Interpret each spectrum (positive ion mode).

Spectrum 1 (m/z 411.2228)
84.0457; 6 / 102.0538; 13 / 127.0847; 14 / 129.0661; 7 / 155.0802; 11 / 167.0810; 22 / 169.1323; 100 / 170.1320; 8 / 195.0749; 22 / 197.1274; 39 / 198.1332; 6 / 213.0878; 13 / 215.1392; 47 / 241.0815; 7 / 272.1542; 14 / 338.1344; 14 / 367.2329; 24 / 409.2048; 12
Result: Precursor loses CO2 to 367.2329. Low-mass fragments fit 102.0538 C4H8NO2+. Formula: undetermined. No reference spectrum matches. Retention time: 4.4 min.

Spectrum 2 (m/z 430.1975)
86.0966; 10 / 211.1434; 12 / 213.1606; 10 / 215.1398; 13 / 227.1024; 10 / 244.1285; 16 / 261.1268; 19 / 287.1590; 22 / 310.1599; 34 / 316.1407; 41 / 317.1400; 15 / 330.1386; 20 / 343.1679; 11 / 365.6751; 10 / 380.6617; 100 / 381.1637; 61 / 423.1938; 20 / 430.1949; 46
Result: Low-mass fragments fit 86.0966 C5H12N+. Formula: undetermined. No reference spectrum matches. Retention time: 4.4 min.

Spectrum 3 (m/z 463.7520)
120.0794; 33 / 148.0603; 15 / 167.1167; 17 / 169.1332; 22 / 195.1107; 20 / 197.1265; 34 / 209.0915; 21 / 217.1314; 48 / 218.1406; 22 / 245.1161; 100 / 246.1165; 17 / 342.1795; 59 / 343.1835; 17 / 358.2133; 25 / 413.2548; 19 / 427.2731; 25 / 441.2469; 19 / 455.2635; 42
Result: Low-mass fragments fit 169.1332 C9H17N2O+. Formula: undetermined. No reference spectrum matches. Retention time: 4.4 min.

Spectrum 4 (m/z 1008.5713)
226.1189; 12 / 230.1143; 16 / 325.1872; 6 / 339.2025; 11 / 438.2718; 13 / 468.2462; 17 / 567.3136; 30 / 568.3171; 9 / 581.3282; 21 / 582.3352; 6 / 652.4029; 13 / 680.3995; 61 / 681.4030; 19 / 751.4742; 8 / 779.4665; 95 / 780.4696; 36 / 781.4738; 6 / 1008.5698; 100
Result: Tentatively CCC(C)C(NC(=O)C(CCC(=O)O)NC(=O)C(CC(C)C)NC(=O)C(CCC(N)=O)NC(=O)C1CCCN1C(=O)C(N)C(C)C)C(=O)NC(C(=O)N1CCCC1C(=O)NC(CC(N)=O)C(=O)O)C(C)C or a related isomer (C46H77N11O14, [M+H]+). Estimated probability 0.63. Retention time: 4.3 min.
Candidates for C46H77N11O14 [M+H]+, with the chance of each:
CCC(C)C(NC(=O)C(CCC(=O)O)NC(=O)C(CC(C)C)NC(=O)C(CCC(N)=O)NC(=O)C1CCCN1C(=O)C(N)C(C)C)C(=O)NC(C(=O)N1CCCC1C(=O)NC(CC(N)=O)C(=O)O)C(C)C 63%
none of these 37%

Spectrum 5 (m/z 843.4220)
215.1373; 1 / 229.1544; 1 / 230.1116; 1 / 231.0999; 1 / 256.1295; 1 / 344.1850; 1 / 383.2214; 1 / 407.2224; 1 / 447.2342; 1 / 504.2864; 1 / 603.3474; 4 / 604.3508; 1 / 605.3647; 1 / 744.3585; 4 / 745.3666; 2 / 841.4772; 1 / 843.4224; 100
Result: Likely formula C38H60N8O12 ([M+Na]+, ion C38H60N8NaO12+). This ion alone may not settle the call. Estimated probability 0.84. Retention time: 4.5 min.
Assigned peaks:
231.0999: C14H15O3+
843.4224: precursor

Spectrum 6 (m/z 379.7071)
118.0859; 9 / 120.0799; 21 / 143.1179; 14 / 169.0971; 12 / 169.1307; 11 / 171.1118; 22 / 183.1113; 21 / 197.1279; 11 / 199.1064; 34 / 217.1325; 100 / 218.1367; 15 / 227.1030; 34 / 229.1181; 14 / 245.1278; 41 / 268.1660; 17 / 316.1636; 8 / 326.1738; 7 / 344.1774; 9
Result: Low-mass fragments fit 143.1179 C7H15N2O+, 120.0799 C8H10N+, 118.0859 C5H12NO2+. Often a marker: 120.0799 (phenylalanine immonium); isomers are possible. Formula: undetermined. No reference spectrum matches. Retention time: 4.4 min.

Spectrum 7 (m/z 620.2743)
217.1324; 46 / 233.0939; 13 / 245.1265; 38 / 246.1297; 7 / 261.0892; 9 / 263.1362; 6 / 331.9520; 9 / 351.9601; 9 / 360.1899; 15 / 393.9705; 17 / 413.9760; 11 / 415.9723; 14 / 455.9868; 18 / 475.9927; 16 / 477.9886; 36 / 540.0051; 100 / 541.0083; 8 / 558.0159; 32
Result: Likely formula C29H41N5O8S ([M+H]+, ion C29H42N5O8S+). Some main peaks are unassigned, so the spectrum may be mixed. Retention time: 4.2 min.

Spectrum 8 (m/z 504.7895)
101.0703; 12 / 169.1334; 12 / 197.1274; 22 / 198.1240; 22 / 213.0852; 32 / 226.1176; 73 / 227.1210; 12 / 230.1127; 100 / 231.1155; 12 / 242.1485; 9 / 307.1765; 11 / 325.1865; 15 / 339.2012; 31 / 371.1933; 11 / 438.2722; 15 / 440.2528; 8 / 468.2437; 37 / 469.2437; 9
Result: Low-mass fragments fit 169.1334 C9H17N2O+, 101.0703 C4H9N2O+. Formula: undetermined. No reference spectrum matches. Retention time: 4.2 min.

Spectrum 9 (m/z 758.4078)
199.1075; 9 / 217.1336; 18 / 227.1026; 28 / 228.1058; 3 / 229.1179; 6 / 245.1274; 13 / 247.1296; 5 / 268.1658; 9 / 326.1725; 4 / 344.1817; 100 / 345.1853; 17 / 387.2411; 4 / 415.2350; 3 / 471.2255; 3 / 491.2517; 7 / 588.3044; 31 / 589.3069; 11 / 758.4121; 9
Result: Likely formula C37H55N7O10 ([M+H]+, ion C37H56N7O10+). Likely class: Carboxylic acids and derivatives. Estimated probability 0.88. Retention time: 4.3 min.
Candidates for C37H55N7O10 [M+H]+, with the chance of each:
CC(NC(=O)C(N)C(C)C)C(=O)N1CCCC1C(=O)NC(Cc1ccccc1)C(=O)N1CCCC1C(=O)NC(CCC(=O)O)C(=O)NC(C(=O)O)C(C)C (in silico) 22%
none of these 78%
Assigned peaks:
199.1075: C9H15N2O3+
217.1336: C13H17N2O+
245.1274: C14H17N2O2+
588.3044: C34H42N3O6+

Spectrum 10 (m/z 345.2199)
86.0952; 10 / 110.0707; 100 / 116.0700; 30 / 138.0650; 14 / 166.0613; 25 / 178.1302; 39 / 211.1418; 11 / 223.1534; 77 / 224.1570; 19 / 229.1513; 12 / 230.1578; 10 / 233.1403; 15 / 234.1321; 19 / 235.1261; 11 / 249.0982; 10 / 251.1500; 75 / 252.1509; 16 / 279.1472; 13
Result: Reads as magnesium adduct ion (MgC13H34N2O5Na+). Estimated probability 0.51. Retention time: 4.4 min.

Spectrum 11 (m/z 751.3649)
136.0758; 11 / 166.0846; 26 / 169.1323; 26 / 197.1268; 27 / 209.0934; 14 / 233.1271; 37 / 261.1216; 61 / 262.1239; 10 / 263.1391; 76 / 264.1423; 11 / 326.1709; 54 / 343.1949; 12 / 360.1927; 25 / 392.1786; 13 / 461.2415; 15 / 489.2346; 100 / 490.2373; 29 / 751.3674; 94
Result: [M+H]+ of C38H50N6O10; probably CC(C)C(NC(=O)C1CCCN1C(=O)C(N)Cc1ccc(O)cc1)C(=O)NC(CCC(=O)O)C(=O)N1CCCC1C(=O)NC(Cc1ccccc1)C(=O)O or a near isomer. Likely class: Carboxylic acids and derivatives. Estimated probability 0.77. Retention time: 4.3 min.
Candidates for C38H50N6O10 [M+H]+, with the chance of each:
CC(C)C(NC(=O)C1CCCN1C(=O)C(N)Cc1ccc(O)cc1)C(=O)NC(CCC(=O)O)C(=O)N1CCCC1C(=O)NC(Cc1ccccc1)C(=O)O 77%
none of these 23%
Assigned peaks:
136.0758: C8H10NO+
166.0846: C9H12NO2+
169.1323: C9H17N2O+
197.1268: C10H17N2O2+
209.0934: C15H13O+
233.1271: C13H17N2O2+
261.1216: C14H17N2O3+
392.1786: C19H26N3O6+
751.3674: precursor

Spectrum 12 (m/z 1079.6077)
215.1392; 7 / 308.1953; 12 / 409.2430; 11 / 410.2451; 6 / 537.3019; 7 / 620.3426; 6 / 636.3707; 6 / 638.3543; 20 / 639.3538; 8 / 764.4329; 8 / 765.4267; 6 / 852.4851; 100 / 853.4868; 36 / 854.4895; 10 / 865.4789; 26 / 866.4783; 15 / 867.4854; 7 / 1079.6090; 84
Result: Tentatively CCC(C)C(NC(=O)C(N)CC(N)=O)C(=O)N1CCCC1C(=O)N1CCCC1C(=O)NC(CC(C)C)C(=O)NC(C(=O)NC(CCC(N)=O)C(=O)NC(C(=O)N1CCCC1C(=O)NC(C(=O)O)C(C)C)C(C)O)C(C)O or a related isomer (C49H82N12O15, [M+H]+). Likely class: Polypeptides. Estimated probability 0.51. Retention time: 4.2 min.
Candidates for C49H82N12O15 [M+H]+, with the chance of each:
CCC(C)C(NC(=O)C(N)CC(N)=O)C(=O)N1CCCC1C(=O)N1CCCC1C(=O)NC(CC(C)C)C(=O)NC(C(=O)NC(CCC(N)=O)C(=O)NC(C(=O)N1CCCC1C(=O)NC(C(=O)O)C(C)C)C(C)O)C(C)O 34%
CC(C)CC(NC(=O)C1CCCN1C(=O)C1CCCN1C(=O)C(CC(C)C)NC(=O)C(N)CC(N)=O)C(=O)NC(C(=O)NC(CCC(N)=O)C(=O)NC(C(=O)N1CCCC1C(=O)NC(C(=O)O)C(C)C)C(C)O)C(C)O (in silico) 3%
none of these 63%
Assigned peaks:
308.1953: C16H26N3O3+
1079.6090: precursor

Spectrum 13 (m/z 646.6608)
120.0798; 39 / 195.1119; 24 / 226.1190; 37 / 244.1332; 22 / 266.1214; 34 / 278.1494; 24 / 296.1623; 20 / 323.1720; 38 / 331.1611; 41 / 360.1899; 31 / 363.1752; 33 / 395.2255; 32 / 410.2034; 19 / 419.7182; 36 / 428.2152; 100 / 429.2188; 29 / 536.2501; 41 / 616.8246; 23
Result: Low-mass fragments fit 120.0798 C8H10N+. Often a marker: 120.0798 (phenylalanine immonium); isomers are possible. Formula: undetermined. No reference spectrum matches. Retention time: 4.3 min.

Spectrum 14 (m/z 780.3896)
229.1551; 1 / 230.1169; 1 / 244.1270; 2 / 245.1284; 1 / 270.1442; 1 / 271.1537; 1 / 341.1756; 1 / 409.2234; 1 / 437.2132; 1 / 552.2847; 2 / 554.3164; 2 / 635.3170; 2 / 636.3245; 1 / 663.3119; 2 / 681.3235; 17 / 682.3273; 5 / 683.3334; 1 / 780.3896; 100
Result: Likely formula C37H55N7O10 ([M+Na]+, ion C37H55N7NaO10+). This ion alone may not settle the call. Estimated probability 0.77. Retention time: 4.3 min.
Assigned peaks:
230.1169: C14H16NO2+
681.3235: C34H45N6O9+ (loss of C3H10NNaO)
780.3896: precursor

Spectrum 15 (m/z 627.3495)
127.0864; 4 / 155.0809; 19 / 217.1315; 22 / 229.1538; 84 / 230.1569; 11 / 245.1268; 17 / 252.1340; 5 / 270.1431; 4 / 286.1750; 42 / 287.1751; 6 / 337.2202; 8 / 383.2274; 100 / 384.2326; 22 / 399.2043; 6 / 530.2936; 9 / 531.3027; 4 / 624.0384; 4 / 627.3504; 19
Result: [M+H]+ of C32H46N6O7; probably Isoleucine, L-prolyl-phenylalanyl-prolylglycyl-prolyl-, CCC(C)C(NC(=O)C1CCCN1C(=O)CNC(=O)C1CCCN1C(=O)C(Cc1ccccc1)NC(=O)C1CCCN1)C(=O)O or a near isomer. Likely class: Polypeptides. Estimated probability 0.71. Retention time: 4.2 min.
Candidates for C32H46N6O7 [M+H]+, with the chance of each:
Isoleucine, L-prolyl-phenylalanyl-prolylglycyl-prolyl-, CCC(C)C(NC(=O)C1CCCN1C(=O)CNC(=O)C1CCCN1C(=O)C(Cc1ccccc1)NC(=O)C1CCCN1)C(=O)O 71%
CC(C)CC(NC(=O)C1CCCN1C(=O)CNC(=O)C1CCCN1C(=O)C(Cc1ccccc1)NC(=O)C1CCCN1)C(=O)O (in silico) 3%
none of these 26%
Assigned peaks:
127.0864: C6H11N2O+
155.0809: C7H11N2O2+
217.1315: C13H17N2O+
229.1538: C11H21N2O3+
245.1268: C14H17N2O2+
270.1431: C12H20N3O4+
286.1750: C13H24N3O4+
530.2936: C27H40N5O6+ (loss of C5H7NO)
627.3504: precursor

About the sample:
Sample origin: Staphylococcus aureus
Mass spectrometer: impact
Study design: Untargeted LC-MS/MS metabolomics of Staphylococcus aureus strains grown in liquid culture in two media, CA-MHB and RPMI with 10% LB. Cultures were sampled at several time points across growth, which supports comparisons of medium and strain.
Run details: medium: RPMI + 10% LB; time: 2.0 h; method: positive polarity, MS2; strain: LAC
Dataset: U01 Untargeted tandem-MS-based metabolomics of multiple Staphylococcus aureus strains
